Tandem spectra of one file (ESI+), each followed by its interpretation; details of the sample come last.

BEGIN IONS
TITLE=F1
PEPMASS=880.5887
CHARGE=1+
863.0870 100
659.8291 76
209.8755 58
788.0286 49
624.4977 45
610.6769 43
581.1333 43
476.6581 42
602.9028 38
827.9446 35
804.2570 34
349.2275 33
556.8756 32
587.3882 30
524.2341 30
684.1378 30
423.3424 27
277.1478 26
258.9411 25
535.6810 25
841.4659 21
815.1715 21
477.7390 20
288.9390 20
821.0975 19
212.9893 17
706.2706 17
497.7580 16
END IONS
Best ion formula, uncertain: C45H87NO13P+. Some main peaks are unassigned, so the spectrum may be mixed. Elutes at 51.0 min.

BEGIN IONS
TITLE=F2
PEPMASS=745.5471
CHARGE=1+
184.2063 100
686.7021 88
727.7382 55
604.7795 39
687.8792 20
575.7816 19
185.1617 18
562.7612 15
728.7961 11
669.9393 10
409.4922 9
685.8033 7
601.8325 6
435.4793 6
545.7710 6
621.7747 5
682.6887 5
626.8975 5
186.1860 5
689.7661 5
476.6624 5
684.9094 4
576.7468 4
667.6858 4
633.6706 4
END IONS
Tentatively the lipid PC 32:3 (C40H74NO8P, [M+NH4]+). Some main peaks are unassigned, so the spectrum may be mixed. Elutes at 50.6 min.

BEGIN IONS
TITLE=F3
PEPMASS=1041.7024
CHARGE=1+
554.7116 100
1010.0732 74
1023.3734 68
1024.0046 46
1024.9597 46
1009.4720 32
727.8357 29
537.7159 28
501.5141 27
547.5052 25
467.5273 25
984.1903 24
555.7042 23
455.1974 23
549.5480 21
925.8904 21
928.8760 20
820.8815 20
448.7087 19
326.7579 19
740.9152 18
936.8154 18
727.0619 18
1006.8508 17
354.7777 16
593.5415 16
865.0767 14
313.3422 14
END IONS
Best ion formula, uncertain: C52H101N2O18+. Another ion of the same compound would help confirm this. Some main peaks are unassigned, so the spectrum may be mixed. Elutes at 50.4 min.

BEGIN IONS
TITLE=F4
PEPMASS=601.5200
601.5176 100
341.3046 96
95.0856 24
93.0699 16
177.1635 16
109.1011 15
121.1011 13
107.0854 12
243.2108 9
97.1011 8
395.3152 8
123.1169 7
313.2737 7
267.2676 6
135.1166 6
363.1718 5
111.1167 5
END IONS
Best ion formula, uncertain: C39H69O4+. Elutes at 50.4 min.
Annotated peaks: m/z 93.0699 C7H9+; m/z 95.0856 C7H11+; m/z 97.1011 C7H13+; m/z 107.0854 C8H11+; m/z 109.1011 C8H13+; m/z 111.1167 C8H15+; m/z 121.1011 C9H13+; m/z 123.1169 C9H15+; m/z 135.1166 C10H15+; m/z 177.1635 C13H21+; m/z 243.2108 C18H27+; m/z 267.2676 C18H35O+; m/z 313.2737 C19H37O3+; m/z 341.3046 C21H41O3+; m/z 395.3152 C24H43O4+; m/z 601.5176 precursor

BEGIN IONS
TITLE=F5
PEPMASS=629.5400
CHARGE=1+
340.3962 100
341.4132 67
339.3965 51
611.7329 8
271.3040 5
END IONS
Best ion formula, uncertain: C41H71O4+. The selected precursor is its M+2 isotope peak. Elutes at 50.6 min.

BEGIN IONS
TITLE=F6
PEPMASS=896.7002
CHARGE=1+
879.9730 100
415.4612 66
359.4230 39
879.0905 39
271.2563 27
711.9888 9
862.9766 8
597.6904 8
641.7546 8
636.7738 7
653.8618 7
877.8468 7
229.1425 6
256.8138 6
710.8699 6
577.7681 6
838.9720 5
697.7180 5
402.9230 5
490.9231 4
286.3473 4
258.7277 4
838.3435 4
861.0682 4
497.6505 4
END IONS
Best ion formula, uncertain: C48H98NO13+. A better scan would help confirm this. Some main peaks are unassigned, so the spectrum may be mixed. Elutes at 50.5 min.

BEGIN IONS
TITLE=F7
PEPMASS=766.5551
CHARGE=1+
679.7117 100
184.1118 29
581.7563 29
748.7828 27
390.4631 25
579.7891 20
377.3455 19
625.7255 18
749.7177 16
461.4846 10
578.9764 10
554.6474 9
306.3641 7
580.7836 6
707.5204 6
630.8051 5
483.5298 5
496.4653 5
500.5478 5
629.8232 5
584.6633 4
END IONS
Best ion formula, uncertain: C40H81NO10P+. A better scan would help confirm this. Some main peaks are unassigned, so the spectrum may be mixed. Elutes at 51.2 min.

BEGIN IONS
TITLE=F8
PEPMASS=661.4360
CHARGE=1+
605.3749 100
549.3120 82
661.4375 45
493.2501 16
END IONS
Tentative formulas, best first: C42H62O4P+ (score 0.36, explains 100%). Losses from the precursor: C4H8 to 605.3749. Elutes at 51.2 min.

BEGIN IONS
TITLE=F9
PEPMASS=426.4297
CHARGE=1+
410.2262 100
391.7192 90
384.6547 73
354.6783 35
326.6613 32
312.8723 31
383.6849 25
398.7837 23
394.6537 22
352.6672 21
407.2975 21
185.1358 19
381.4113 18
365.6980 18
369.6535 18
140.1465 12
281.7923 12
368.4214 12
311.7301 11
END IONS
Composition C27H56NO2+; not identified further. A better scan would help confirm this. Elutes at 50.9 min.

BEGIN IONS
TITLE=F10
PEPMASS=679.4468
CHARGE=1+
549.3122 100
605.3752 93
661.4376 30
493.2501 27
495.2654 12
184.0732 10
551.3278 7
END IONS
Tentative formulas, best first: C42H64O5P+ (score 0.28, explains 100%). Losses from the precursor: H2O to 661.4376. Elutes at 51.1 min.

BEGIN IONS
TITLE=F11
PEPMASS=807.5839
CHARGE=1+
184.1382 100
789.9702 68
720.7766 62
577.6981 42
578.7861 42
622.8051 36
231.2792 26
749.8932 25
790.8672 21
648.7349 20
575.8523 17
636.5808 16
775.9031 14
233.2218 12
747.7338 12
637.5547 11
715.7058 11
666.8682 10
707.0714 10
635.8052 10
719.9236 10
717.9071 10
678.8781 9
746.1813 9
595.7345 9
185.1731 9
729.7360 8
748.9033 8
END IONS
Best ion formula, uncertain: C42H84N2O10P+. A better scan would help confirm this. Some main peaks are unassigned, so the spectrum may be mixed. Elutes at 51.0 min.

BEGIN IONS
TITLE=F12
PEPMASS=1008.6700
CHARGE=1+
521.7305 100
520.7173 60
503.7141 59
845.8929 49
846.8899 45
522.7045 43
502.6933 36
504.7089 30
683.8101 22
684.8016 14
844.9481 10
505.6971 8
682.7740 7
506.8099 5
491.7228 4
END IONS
Composition C52H96NO17+; not identified further. The selected precursor is its M+2 isotope peak. Elutes at 50.4 min.

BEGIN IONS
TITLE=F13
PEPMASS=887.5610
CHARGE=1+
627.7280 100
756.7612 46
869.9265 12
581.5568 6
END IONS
Best ion formula, uncertain: C52H80NaO10+. Some main peaks are unassigned, so the spectrum may be mixed. Elutes at 50.5 min.

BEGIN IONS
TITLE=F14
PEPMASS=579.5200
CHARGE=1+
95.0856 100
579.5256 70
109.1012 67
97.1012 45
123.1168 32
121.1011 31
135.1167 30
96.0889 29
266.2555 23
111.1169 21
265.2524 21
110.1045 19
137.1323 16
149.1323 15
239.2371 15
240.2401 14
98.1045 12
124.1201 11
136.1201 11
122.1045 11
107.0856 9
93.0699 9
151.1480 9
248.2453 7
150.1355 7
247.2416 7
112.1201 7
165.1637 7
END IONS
Low-mass fragments fit 165.1637 C12H21+, 151.1480 C11H19+, 149.1323 C11H17+, 137.1323 C10H17+, 135.1167 C10H15+, 123.1168 C9H15+, 121.1011 C9H13+, 111.1169 C8H15+, 109.1012 C8H13+, 107.0856 C8H11+, 97.1012 C7H13+, 95.0856 C7H11+, 93.0699 C7H9+. Elutes at 50.9 min.

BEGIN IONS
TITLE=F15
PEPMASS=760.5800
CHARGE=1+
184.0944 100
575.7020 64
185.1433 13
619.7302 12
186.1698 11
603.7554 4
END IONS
Best ion formula, uncertain: C42H83NO8P+. A better scan would help confirm this. Elutes at 50.7 min.

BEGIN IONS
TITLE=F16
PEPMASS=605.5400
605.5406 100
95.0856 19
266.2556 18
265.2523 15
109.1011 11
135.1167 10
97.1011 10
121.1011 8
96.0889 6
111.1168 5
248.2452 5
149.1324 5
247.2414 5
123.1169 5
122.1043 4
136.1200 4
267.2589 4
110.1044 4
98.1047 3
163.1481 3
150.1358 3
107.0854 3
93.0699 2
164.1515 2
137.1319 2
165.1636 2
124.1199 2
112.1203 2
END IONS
Low-mass fragments fit 165.1636 C12H21+, 163.1481 C12H19+, 149.1324 C11H17+, 137.1319 C10H17+, 135.1167 C10H15+, 123.1169 C9H15+, 121.1011 C9H13+, 111.1168 C8H15+, 109.1011 C8H13+, 107.0854 C8H11+, 97.1011 C7H13+, 95.0856 C7H11+, 93.0699 C7H9+. Elutes at 50.6 min.

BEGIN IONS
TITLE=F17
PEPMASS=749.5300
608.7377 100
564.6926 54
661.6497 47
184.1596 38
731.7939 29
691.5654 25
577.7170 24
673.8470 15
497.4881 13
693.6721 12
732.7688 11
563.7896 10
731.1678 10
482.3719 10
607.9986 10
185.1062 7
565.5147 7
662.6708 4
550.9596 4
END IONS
Best ion formula, uncertain: C40H78O10P+. Another ion of the same compound would help confirm this. Some main peaks are unassigned, so the spectrum may be mixed. Elutes at 51.0 min.

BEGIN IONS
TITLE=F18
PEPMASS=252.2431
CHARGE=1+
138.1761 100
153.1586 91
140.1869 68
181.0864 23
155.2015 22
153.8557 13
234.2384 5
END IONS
Composition C15H30N3+; not identified further. A better scan would help confirm this. Some main peaks are unassigned, so the spectrum may be mixed. Elutes at 50.9 min.

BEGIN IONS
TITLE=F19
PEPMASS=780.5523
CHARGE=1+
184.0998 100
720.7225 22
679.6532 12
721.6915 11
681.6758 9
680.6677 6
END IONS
Best ion formula, uncertain: C44H79NO8P+. A better scan would help confirm this. Elutes at 51.3 min.

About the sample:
Organism: Homo sapiens
Mass spectrometer: LTQ Orbitrap Velos
Preparation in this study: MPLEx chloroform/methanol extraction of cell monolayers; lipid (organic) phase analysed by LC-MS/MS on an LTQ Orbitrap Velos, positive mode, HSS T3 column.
Run details: method: lipidomics LC-MS/MS positive mode, HSS T3 column, LTQ Orbitrap Velos; material: primary human airway epithelial cells; time: 0 h; treatment: mock infection
Title: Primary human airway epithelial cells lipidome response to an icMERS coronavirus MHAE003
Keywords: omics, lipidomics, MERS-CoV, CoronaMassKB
